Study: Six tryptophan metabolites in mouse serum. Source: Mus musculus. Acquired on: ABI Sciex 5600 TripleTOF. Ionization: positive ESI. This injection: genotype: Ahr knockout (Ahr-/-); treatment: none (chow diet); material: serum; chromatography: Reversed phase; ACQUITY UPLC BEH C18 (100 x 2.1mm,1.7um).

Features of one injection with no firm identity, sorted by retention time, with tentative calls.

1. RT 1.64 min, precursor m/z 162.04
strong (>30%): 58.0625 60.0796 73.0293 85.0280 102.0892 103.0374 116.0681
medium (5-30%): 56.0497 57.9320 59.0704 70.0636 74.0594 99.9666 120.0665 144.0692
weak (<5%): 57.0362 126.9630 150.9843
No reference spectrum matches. Formula: undetermined. By mass alone: 85.0280 C4H5O2+, 56.0497 C3H6N+. Often a marker: 85.0280 (the acylcarnitine marker); isomers are possible.

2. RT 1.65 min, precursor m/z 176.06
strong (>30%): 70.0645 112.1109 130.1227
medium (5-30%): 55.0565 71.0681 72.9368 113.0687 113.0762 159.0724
Likely inorganic or metal-containing ion. This scan alone may not settle the call. (p = 0.78)

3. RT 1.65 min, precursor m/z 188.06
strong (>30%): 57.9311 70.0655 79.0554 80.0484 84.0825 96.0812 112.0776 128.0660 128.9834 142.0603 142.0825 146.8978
Likely inorganic or metal-containing ion. This scan alone may not settle the call. (p = 0.78)
